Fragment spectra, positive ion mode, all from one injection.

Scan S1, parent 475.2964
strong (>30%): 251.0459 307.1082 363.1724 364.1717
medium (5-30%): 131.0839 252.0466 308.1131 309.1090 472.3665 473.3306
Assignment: Tentative composition C28H44O4P+. Eluted at 11.1 min.
Candidates for C28H43O4P [M+H]+, with the chance of each: bis(4-tert-butylphenyl) 2-ethylhexyl phosphate, CCCCC(CC)COP(=O)(Oc1ccc(C(C)(C)C)cc1)Oc1ccc(C(C)(C)C)cc1: 21%; CC(C)(C)CC(C)(C)c1ccc(OP(=O)(O)Oc2ccc(C(C)(C)CC(C)(C)C)cc2)cc1: 20%; bis(2,4-ditert-butylphenyl) hydrogen phosphate, CC(C)(C)c1ccc(OP(=O)(O)Oc2ccc(C(C)(C)C)cc2C(C)(C)C)c(C(C)(C)C)c1: 8%; something else: 51%
Fragment ions: 131.0839: C10H11+; 251.0459: C12H12O4P+; 307.1082: C16H20O4P+; 363.1724: C20H28O4P+

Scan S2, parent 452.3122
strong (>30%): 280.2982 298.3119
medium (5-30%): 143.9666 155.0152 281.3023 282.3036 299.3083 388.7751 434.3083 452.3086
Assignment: Tentative composition C22H47NO6P+. Eluted at 9.2 min.

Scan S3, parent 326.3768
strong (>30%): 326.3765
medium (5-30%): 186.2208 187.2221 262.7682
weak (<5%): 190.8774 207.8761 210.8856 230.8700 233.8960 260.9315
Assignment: Tentative composition C22H48N+. Eluted at 10.2 min.

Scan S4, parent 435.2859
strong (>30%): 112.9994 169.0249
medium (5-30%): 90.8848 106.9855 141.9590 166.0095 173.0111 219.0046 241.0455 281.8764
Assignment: Likely formula C22H43O6P ([M+H]+, ion C22H44O6P+). This scan alone may not settle the call. Eluted at 10.5 min.
Candidates for C22H43O6P [M+H]+, with the chance of each: CCCCCCCCC=CCCCCCCC=COCC(O)COP(=O)(O)OC (in silico): 12%; something else: 88%
Fragment ions: 112.9994: CH6O4P+; 169.0249: C4H10O5P+

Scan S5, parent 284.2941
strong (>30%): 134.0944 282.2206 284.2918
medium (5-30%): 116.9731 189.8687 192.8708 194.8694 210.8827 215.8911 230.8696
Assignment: Tentative composition C18H38NO+. Much of the strong signal is not assigned to this ion. Eluted at 11.4 min.

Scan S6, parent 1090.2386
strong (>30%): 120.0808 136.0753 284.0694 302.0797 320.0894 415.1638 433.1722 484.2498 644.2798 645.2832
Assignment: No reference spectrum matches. No confident formula. Small ions: 120.0808 C8H10N+. Possible markers: 120.0808 (phenylalanine immonium). Eluted at 7.6 min.

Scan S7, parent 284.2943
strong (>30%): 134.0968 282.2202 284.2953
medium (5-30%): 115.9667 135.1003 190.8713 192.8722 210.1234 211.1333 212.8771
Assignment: Tentative composition C18H38NO+. Much of the strong signal is not assigned to this ion. Eluted at 11.4 min.

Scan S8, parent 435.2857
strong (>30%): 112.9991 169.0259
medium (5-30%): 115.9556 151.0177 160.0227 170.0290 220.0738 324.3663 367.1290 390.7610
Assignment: Tentative composition C22H44O6P+. This scan alone may not settle the call. Eluted at 10.5 min.
Candidates, with the chance of each: CCCCCCCCCCCCCCCCCC(=O)OCC(O)COP(=O)(O)OC as [M+H-H2O]+: 13%; (4-octadecanoyloxy-3-oxobutyl)phosphonic acid, CCCCCCCCCCCCCCCCCC(=O)OCC(=O)CCP(=O)(O)O as [M+H]+: 4%; something else: 83%
Fragment ions: 112.9991: CH6O4P+; 169.0259: C4H10O5P+

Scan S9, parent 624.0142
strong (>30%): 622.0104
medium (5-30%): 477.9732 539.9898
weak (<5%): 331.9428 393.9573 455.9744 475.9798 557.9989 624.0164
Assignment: Reads as inorganic or metal-containing ion. Eluted at 12.8 min.

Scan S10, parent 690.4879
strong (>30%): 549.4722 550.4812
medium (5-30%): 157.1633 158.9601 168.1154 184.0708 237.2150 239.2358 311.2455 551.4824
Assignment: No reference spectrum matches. No confident formula. Mass differences fit C2H8NO4P to 549.4722. Eluted at 13.2 min.

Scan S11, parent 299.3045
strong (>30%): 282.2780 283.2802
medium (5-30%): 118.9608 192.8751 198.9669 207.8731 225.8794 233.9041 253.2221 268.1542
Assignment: Tentative composition C18H39N2O+. Eluted at 8.5 min.
Candidates for C18H38N2O [M+H]+, with the chance of each: N-(4-aminobutyl)tetradecanamide, CCCCCCCCCCCCCC(=O)NCCCCN: 11%; CCCCCCCCCCCCC(=O)NCCCCCN (in silico): 4%; CCCCCCCCCCCCCCC(=O)NCCCN (in silico): 3%; something else: 82%
Fragment ions: 282.2780: C18H36NO+ loss of NH3

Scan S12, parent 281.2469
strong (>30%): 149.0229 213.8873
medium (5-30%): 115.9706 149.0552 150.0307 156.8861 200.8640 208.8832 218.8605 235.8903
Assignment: Tentative composition C18H33O2+. Much of the strong signal is not assigned to this ion. Eluted at 9.9 min.

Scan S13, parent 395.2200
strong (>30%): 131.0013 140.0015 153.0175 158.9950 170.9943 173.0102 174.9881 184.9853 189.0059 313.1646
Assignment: Reads as metal adduct ion. This scan alone may not settle the call. Eluted at 11.4 min.

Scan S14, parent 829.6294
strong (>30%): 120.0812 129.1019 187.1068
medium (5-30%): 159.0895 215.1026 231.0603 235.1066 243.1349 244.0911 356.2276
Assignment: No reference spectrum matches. No confident formula. Small ions: 120.0812 C8H10N+. Possible markers: 120.0812 (phenylalanine immonium). Eluted at 6.5 min.

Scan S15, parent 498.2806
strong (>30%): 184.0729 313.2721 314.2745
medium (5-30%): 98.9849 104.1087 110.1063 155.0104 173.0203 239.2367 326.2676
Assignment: Likely the lipid LPS 16:0 (C22H44NO9P, [M+H]+). Eluted at 8.6 min.
Fragment ions: 98.9849: H4O4P+; 155.0104: C3H8O5P+; 173.0203: C3H10O6P+; 184.0729: C5H15NO4P+; 239.2367: C16H31O+; 313.2721: C19H37O3+; 326.2676: C19H36NO3+

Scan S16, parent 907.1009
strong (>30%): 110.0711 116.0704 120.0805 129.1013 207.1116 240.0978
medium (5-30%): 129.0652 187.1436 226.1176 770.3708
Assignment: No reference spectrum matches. No confident formula. Small ions: 120.0805 C8H10N+, 116.0704 C5H10NO2+. Possible markers: 120.0805 (phenylalanine immonium). Eluted at 6.8 min.

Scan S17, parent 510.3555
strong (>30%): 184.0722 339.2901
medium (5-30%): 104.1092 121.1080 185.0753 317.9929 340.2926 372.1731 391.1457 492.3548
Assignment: Tentative composition C25H53NO7P+. Eluted at 9.1 min.

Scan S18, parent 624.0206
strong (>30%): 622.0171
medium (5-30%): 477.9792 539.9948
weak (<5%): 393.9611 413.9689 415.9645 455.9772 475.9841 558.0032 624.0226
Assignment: Reads as inorganic or metal-containing ion. Eluted at 12.3 min.

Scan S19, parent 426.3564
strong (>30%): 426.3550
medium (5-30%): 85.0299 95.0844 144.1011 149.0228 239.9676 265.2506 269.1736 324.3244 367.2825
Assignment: Tentative composition C25H48NO4+. Eluted at 9.4 min.

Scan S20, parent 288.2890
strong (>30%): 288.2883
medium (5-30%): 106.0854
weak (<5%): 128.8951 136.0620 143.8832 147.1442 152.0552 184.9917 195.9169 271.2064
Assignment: Ion formula C17H38NO2+; adduct and structure open. Eluted at 7.3 min.

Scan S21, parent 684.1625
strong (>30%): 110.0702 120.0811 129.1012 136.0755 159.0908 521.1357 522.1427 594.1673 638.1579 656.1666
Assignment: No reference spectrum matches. No confident formula. Mass differences fit CO to 656.1666, CH2O2 to 638.1579. Small ions: 120.0811 C8H10N+. Possible markers: 120.0811 (phenylalanine immonium). Eluted at 7.3 min.

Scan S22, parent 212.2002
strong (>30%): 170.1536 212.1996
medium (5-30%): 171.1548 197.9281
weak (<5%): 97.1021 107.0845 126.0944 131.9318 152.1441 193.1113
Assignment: Likely formula C13H25NO ([M+H]+, ion C13H26NO+). Eluted at 7.1 min.

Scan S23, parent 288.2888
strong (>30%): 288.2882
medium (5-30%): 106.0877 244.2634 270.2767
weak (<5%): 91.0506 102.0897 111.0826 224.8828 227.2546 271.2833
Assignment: Ion formula C17H38NO2+; adduct and structure open. Eluted at 7.5 min.
Candidates for C17H34O2 [M+NH4]+, with the chance of each: Methyl hexadecanoate, CCCCCCCCCCCCCCCC(=O)OC: 24%; FA 17:0, CCCCCCCCCCCCCCCCC(=O)O: 10%; something else: 66%
Fragment ions: 102.0897: C5H12NO+; 244.2634: C15H34NO+ loss of C2H4O; 270.2767: C17H36NO+ loss of H2O; 288.2882: C17H38NO2+ (precursor)

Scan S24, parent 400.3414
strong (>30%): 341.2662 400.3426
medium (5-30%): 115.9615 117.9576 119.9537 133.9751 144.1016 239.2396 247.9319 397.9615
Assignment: Ion formula C23H46NO4+; adduct and structure open. Eluted at 9.2 min.

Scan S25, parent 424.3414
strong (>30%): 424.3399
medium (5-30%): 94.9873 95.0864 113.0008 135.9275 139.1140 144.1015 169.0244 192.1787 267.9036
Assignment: Ion formula C25H46NO4+; adduct and structure open. This scan alone may not settle the call. Eluted at 8.9 min.

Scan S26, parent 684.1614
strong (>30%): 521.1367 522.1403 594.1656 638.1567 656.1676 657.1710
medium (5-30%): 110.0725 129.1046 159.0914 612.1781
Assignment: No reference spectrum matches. No confident formula. Mass differences fit CO to 656.1676, CH2O2 to 638.1567. Eluted at 7.3 min.

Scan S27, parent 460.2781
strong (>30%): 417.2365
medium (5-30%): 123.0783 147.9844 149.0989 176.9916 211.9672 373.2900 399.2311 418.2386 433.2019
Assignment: A weak lead: LPE O-16:1, C21H44NO6P, [M+Na]+. Eluted at 8.9 min.
Fragment ions: 123.0783: C6H12NaO+; 176.9916: C3H7NaO5P+; 417.2365: C19H39NaO6P+ loss of C2H5N

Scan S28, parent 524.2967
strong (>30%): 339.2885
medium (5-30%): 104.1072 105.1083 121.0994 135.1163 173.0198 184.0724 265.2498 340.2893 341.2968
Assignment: Likely the lipid LPS 18:1 (C24H46NO9P, [M+H]+). Eluted at 8.7 min.
Fragment ions: 104.1072: C5H14NO+; 135.1163: C10H15+; 173.0198: C3H10O6P+; 184.0724: C5H15NO4P+; 265.2498: C18H33O+; 339.2885: C21H39O3+

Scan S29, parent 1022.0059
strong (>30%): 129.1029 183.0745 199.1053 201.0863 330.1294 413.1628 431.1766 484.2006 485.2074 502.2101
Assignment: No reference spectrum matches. No confident formula. Small ions: 129.1029 C6H13N2O+. Eluted at 5.9 min.

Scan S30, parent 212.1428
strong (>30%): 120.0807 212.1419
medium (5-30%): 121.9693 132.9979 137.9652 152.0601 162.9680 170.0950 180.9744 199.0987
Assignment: Likely formula C15H17N ([M+H]+, ion C15H18N+). Eluted at 9.6 min.
Candidates for C15H17N [M+H]+, with the chance of each: dibemethine, CN(Cc1ccccc1)Cc1ccccc1: 12%; N-phenyl-4-propan-2-ylaniline, CC(C)c1ccc(Nc2ccccc2)cc1: 4%; something else: 84%
Fragment ions: 120.0807: C8H10N+ loss of C7H8; 170.0950: C12H12N+ loss of C3H6; 212.1419: C15H18N+ (precursor)

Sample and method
Source: Homo sapiens
Mass spectrometer: maXis
Method: aqueous extract, maXis
Material: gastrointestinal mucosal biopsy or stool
Dataset: Human dataset
